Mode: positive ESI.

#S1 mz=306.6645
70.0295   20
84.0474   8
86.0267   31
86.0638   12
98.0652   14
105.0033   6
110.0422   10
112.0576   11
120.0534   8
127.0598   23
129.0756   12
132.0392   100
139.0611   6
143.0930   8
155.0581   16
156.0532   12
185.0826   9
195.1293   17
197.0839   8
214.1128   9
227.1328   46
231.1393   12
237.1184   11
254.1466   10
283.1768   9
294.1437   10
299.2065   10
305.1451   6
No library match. No formula scored well. Observed at 2.3 min.

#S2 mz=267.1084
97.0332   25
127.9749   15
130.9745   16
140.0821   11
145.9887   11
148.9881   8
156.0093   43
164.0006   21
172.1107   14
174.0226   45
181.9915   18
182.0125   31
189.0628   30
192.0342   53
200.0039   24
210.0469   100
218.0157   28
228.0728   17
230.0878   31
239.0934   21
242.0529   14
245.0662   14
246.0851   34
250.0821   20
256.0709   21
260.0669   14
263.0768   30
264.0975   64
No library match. No formula scored well. Precursor loses NH3 to 250.0821. Low-mass fragments fit 140.0821 C6H10N3O+. Observed at 4.1 min.

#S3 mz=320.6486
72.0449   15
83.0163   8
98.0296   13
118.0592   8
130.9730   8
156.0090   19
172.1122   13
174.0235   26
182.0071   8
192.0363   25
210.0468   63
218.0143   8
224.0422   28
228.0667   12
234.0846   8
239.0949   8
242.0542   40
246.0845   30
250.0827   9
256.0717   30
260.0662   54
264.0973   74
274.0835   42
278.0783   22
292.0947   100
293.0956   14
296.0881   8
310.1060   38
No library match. No formula scored well. Low-mass fragments fit 72.0449 C3H6NO+. Observed at 4.8 min.

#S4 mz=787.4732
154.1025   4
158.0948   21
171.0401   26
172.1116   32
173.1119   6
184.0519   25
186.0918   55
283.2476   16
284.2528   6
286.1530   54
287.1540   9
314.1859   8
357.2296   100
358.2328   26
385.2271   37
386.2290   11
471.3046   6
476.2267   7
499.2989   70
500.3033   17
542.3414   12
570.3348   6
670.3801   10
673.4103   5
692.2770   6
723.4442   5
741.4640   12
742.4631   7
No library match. No formula scored well. Low-mass fragments fit 172.1116 C12H14N+, 171.0401 C6H7N2O4+. Observed at 5.1 min.

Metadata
Organism listed for the study: Skin microbe isolates
Instrument: impact HD
Study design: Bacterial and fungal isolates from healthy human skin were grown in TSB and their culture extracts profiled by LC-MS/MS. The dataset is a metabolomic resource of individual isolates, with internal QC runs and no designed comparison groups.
Setting: human skin isolate
Extract: SPE HLB, 100% MeOH elution
Medium: TSB
Material: culture extract of skin isolate
Dataset: Human Skin Microbiome Isolates
Keywords: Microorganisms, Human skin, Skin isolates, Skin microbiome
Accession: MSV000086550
